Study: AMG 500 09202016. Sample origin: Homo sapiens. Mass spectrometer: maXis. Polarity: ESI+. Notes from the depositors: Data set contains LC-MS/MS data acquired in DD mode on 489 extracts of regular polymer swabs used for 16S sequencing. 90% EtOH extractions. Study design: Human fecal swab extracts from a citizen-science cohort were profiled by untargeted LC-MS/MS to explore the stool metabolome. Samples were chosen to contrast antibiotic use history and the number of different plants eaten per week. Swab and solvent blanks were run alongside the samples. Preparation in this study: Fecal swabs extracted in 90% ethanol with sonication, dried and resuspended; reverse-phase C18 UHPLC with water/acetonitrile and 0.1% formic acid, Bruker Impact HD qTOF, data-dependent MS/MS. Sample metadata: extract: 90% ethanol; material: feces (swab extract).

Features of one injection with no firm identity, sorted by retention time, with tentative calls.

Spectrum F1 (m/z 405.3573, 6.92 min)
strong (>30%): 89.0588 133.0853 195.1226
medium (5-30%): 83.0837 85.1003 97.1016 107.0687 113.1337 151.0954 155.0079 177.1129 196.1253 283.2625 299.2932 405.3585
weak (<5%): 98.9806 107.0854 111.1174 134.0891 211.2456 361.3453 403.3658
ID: [M+H]+ of C23H48O5; a weak lead is 2-[2-[2-(2-pentadecoxyethoxy)ethoxy]ethoxy]ethanol, CCCCCCCCCCCCCCCOCCOCCOCCOCCO or something close to it. Likely class: Organooxygen compounds. A better scan would help confirm this.
Chance of each structure for C23H48O5 [M+H]+: 2-[2-[2-(2-pentadecoxyethoxy)ethoxy]ethoxy]ethanol, CCCCCCCCCCCCCCCOCCOCCOCCOCCO 0.60; other 0.40
Assigned peaks: 405.3585 precursor; 299.2932 C19H39O2+ loss of C4H10O3; 195.1226 C8H19O5+; 151.0954 C6H15O4+; 107.0854 C8H11+; 97.1016 C7H13+; 85.1003 C6H13+

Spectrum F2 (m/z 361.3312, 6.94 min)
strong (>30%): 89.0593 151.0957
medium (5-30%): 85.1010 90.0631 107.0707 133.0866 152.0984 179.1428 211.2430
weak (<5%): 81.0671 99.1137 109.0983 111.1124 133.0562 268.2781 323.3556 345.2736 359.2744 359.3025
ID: Ion formula probably C21H45O4+. The call may need more than this one scan.
Chance of each structure for C21H44O4 [M+H]+: 2-[2-(2-pentadecoxyethoxy)ethoxy]ethanol, CCCCCCCCCCCCCCCOCCOCCOCCO 0.35; other 0.65
Assigned peaks: 179.1428 C12H19O+ loss of C9H26O3; 151.0957 C6H15O4+; 85.1010 C6H13+

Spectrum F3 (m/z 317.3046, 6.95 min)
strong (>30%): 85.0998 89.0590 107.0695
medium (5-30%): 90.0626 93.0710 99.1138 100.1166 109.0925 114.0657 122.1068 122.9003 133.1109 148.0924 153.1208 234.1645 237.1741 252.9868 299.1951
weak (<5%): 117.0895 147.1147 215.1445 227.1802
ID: Ion formula probably C19H41O3+. A better scan would help confirm this.
Chance of each structure for C19H40O3 [M+H]+: 2-methoxy-3-pentadecoxypropan-1-ol, CCCCCCCCCCCCCCCOCC(CO)OC 0.09; 2-(2-pentadecoxyethoxy)ethanol, CCCCCCCCCCCCCCCOCCOCCO 0.03; 2-[2-(2,6,8,10-tetramethylundecan-4-yloxy)ethoxy]ethanol, CC(C)CC(C)CC(C)CC(CC(C)C)OCCOCCO 0.03; other 0.85
Assigned peaks: 117.0895 C6H13O2+; 107.0695 C4H11O3+; 85.0998 C6H13+

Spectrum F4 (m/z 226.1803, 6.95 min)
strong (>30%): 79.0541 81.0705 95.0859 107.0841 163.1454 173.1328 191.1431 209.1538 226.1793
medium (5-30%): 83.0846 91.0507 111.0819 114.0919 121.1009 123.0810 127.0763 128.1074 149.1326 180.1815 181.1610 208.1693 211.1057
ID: Composition C13H24NO2+; not identified further. A better scan would help confirm this.

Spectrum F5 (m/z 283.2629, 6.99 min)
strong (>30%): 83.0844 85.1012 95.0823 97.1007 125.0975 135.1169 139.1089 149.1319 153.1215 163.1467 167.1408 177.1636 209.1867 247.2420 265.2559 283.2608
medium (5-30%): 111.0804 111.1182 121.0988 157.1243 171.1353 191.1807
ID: Composition C18H35O2+; not identified further. A better scan would help confirm this.

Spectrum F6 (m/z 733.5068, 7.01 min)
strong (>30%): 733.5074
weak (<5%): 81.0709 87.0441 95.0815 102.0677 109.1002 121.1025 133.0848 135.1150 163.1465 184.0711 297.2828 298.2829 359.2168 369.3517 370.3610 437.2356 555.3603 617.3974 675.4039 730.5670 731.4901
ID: By mass alone: 163.1465 C12H19+, 109.1002 C8H13+, 87.0441 C4H7O2+.

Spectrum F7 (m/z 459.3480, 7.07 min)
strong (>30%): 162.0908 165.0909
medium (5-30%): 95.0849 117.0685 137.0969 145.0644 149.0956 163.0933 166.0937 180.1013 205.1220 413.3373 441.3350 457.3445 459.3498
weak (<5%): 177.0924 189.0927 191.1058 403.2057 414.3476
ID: Ion formula probably C29H47O4+. Much of the strong signal is not assigned to this ion.

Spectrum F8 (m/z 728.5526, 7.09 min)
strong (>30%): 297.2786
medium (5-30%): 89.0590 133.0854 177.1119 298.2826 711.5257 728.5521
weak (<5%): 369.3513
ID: Ion C37H78NO12+, likely [M+NH4]+ of C37H74O12; structure open.
Chance of each structure for C37H74O12 [M+NH4]+: CCCCCCCCCCCCCCCCC(=O)OCCOCCOCCOCCOCCOCCOCCOCCOCCOCCO (in silico) 0.19; other 0.81
Assigned peaks: 728.5521 precursor; 297.2786 C19H37O2+; 177.1119 C8H17O4+; 133.0854 C6H13O3+; 89.0590 C4H9O2+
